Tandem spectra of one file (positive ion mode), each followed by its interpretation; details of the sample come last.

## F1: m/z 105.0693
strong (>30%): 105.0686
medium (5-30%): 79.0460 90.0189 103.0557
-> The ion is C8H9+. This scan alone may not settle the call. Retention 4.4 min.

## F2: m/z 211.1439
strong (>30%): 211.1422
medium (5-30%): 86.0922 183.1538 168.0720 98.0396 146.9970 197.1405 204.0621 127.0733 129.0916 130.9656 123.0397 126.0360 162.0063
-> The ion is C11H19N2O2+. This scan alone may not settle the call. Retention 4.4 min.

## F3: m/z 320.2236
strong (>30%): 166.0865 [C9H12NO2+ loss of C10H18O] 120.0802 [C8H10N+]
medium (5-30%): 320.2280 121.0843 263.1261 152.9693 207.1203 252.1148 158.9534 206.9817 262.8928 120.0335 167.0909 195.1298
-> [M+H]+ of C19H29NO3; a weak lead is Phe-C10:0, CCCCCCCCCC(=O)NC(Cc1ccccc1)C(=O)O or something close to it. This scan alone may not settle the call. Confidence 0.59. Retention 4.6 min.
Ranked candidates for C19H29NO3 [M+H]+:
  0.38 Phe-C10:0, CCCCCCCCCC(=O)NC(Cc1ccccc1)C(=O)O
  0.08 2-(3,7-dimethyloctanoylamino)-3-phenylpropanoic acid, CC(C)CCCC(C)CC(=O)NC(Cc1ccccc1)C(=O)O
  0.54 something else

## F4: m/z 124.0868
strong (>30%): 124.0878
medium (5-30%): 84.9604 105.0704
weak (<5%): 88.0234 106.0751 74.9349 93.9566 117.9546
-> Ion formula probably C6H10N3+. Retention 4.7 min.

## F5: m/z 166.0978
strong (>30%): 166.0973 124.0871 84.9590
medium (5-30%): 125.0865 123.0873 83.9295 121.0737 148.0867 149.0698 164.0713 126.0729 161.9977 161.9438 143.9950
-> The ion is C8H12N3O+. This scan alone may not settle the call. Retention 5.1 min.

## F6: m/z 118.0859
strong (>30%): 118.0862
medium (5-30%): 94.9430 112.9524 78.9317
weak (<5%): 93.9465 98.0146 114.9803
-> Ion formula probably C5H12NO2+. Retention 5.3 min.

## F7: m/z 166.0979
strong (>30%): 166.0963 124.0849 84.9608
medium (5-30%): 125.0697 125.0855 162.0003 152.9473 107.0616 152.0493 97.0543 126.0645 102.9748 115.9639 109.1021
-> The ion is C8H12N3O+. This scan alone may not settle the call. Retention 5.7 min.

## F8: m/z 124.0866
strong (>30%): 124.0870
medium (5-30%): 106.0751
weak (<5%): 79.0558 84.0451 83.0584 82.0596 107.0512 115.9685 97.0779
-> Ion formula probably C6H10N3+. Retention 5.8 min.

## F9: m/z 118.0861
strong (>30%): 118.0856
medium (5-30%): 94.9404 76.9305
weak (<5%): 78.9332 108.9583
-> The ion is C5H12NO2+. This scan alone may not settle the call. Retention 5.8 min.

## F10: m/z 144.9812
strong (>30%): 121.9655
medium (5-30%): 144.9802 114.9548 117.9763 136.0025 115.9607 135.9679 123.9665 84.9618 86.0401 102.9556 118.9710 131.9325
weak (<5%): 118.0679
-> Likely inorganic or metal-containing ion. This scan alone may not settle the call. Confidence 0.65. Retention 6.1 min.

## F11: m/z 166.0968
strong (>30%): 166.0966 [C8H12N3O+ precursor] 124.0869 [C6H10N3+ loss of C2H2O]
medium (5-30%): 84.9581 125.0871 126.0771 109.0768 [C6H9N2+ loss of C2H3NO] 149.0774 83.0621 108.0440 [C6H6NO+ loss of C2H6N2] 85.9590 107.0607 [C6H7N2+ loss of C2H5NO]
weak (<5%): 112.1192 125.8494
-> C8H12N3O+; most likely C8H11N3O as [M+H]+. No structure assigned. This scan alone may not settle the call. Confidence 0.90. Retention 6.2 min.

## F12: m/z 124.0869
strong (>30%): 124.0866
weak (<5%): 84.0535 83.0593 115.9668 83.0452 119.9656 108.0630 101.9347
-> Ion formula probably C6H10N3+. Retention 6.3 min.

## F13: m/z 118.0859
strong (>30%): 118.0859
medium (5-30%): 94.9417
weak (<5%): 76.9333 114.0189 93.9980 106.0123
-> Ion formula probably C5H12NO2+. Retention 6.4 min.

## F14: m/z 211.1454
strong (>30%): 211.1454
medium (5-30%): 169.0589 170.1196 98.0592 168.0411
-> The ion is C11H19N2O2+. This scan alone may not settle the call. Retention 6.6 min.

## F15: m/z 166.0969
strong (>30%): 166.0970 [C8H12N3O+ precursor] 124.0864 [C6H10N3+ loss of C2H2O]
medium (5-30%): 125.0753 119.9573 94.0428 139.0847 [C7H11N2O+ loss of HCN] 84.0389 81.0439 [C4H5N2+ loss of C4H7NO] 107.0601 [C6H7N2+ loss of C2H5NO]
weak (<5%): 136.0495 [C6H6N3O+ loss of C2H6] 142.9819 127.0815
-> C8H12N3O+; most likely C8H11N3O as [M+H]+. No structure assigned. Class: Organonitrogen compounds. This scan alone may not settle the call. Confidence 0.90. Retention 6.7 min.
Ranked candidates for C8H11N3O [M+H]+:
  0.07 N-(2,5-dimethylpyrimidin-4-yl)acetamide, CC(=O)Nc1nc(C)ncc1C (in silico)
  0.06 N-(2,6-dimethylpyrimidin-4-yl)acetamide, CC(=O)Nc1cc(C)nc(C)n1 (in silico)
  0.05 N-(4,6-dimethylpyrimidin-2-yl)acetamide, CC(=O)Nc1nc(C)cc(C)n1
  0.82 something else

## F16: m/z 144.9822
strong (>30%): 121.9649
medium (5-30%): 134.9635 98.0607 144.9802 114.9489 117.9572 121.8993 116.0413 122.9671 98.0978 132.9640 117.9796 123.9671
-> Ion formula probably C5H2N2NaS+. This scan alone may not settle the call. Much of the strong signal is not assigned to this ion. Retention 6.8 min.

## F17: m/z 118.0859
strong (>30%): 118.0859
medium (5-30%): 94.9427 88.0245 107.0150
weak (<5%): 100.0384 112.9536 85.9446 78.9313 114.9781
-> Ion formula probably C5H12NO2+. Retention 6.9 min.

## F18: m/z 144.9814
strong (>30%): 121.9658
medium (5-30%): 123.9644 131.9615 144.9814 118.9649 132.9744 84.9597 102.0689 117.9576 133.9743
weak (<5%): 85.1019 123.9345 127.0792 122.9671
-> Likely inorganic or metal-containing ion. Confidence 0.80. Retention 7.2 min.

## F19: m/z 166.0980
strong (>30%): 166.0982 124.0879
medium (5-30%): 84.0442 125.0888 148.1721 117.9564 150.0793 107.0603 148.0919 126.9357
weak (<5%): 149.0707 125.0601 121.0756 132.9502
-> C8H12N3O+; most likely C8H11N3O as [M+H]+. No structure assigned. Retention 7.3 min.

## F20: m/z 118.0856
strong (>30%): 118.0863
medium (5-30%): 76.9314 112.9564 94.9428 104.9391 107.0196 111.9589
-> Ion formula probably C5H12NO2+. This scan alone may not settle the call. Retention 7.4 min.

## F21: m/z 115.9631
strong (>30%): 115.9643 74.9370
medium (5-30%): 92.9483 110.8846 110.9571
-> Likely inorganic or metal-containing ion. This scan alone may not settle the call. Confidence 0.78. Retention 7.5 min.

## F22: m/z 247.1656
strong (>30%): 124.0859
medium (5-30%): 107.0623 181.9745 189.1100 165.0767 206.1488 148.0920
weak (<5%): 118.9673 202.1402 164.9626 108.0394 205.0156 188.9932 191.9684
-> Ion formula probably C11H23N2O4+. Much of the strong signal is not assigned to this ion. Retention 7.6 min.

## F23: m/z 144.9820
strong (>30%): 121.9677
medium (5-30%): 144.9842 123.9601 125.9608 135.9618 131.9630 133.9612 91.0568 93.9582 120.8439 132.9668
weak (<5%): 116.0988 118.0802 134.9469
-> Likely inorganic or metal-containing ion. Confidence 0.80. Retention 7.8 min.

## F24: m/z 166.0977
strong (>30%): 166.0978 [C8H12N3O+ precursor] 124.0862 [C6H10N3+ loss of C2H2O]
medium (5-30%): 84.0462 125.0804 83.0611 [C4H7N2+ loss of C4H5NO] 149.0693 [C8H9N2O+ loss of NH3]
weak (<5%): 137.9650 143.9735 120.0809 107.0608 [C6H7N2+ loss of C2H5NO] 115.9676 150.0719 125.0617 125.1078
-> C8H12N3O+; most likely C8H11N3O as [M+H]+. No structure assigned. This scan alone may not settle the call. Confidence 0.84. Retention 7.8 min.
Ranked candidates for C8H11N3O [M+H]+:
  0.08 N-(2,5-dimethylpyrimidin-4-yl)acetamide, CC(=O)Nc1nc(C)ncc1C (in silico)
  0.04 CC(=O)Nc1cnc(C)nc1C (in silico)
  0.03 CC(=O)Nc1nc(C)cnc1C (in silico)
  0.85 something else

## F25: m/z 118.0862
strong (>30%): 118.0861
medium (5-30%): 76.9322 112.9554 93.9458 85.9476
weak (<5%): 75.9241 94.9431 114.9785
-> Ion formula probably C5H12NO2+. This scan alone may not settle the call. Retention 8.0 min.

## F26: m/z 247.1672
strong (>30%): 124.0871 [C6H10N3+ loss of C6H9N3]
medium (5-30%): 107.9664 148.0886 184.8912 80.9490 93.9606 151.0906 148.0003 223.0022 229.1155 190.1205 159.0880 121.0665 185.8843
-> Ion formula probably C12H19N6+. Confidence 0.69. Retention 8.1 min.

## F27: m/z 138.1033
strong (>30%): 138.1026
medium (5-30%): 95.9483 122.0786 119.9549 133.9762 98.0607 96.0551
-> Ion formula probably C7H12N3+. Retention 8.2 min.

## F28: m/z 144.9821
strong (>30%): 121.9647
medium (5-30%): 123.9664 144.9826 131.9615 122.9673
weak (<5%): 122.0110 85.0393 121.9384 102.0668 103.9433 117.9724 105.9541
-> Likely inorganic or metal-containing ion. Confidence 0.80. Retention 8.3 min.

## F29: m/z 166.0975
strong (>30%): 166.0983 [C8H12N3O+ precursor] 124.0863 [C6H10N3+ loss of C2H2O]
medium (5-30%): 125.0851 149.0881 123.0937 83.0603 [C4H7N2+ loss of C4H5NO]
weak (<5%): 84.0469 124.0590 82.0646 [C5H8N+ loss of C3H4N2O] 124.0255 96.0449 [C5H6NO+ loss of C3H6N2] 122.0445 121.0766 [C7H9N2+ loss of CH3NO] 151.9577
-> C8H12N3O+; most likely C8H11N3O as [M+H]+. No structure assigned. This scan alone may not settle the call. Confidence 0.84. Retention 8.3 min.
Ranked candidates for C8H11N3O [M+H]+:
  0.08 N-(2,5-dimethylpyrimidin-4-yl)acetamide, CC(=O)Nc1nc(C)ncc1C (in silico)
  0.04 CC(=O)Nc1cnc(C)nc1C (in silico)
  0.03 CC(=O)Nc1nc(C)cnc1C (in silico)
  0.85 something else

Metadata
Organism listed for the study: Escherichia coli
Acquired on: maXis 4G
This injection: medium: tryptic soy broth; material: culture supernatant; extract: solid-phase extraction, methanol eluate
Data set: AMG Bloom Attack
Keywords: bacteria, cultures, bloom
Repository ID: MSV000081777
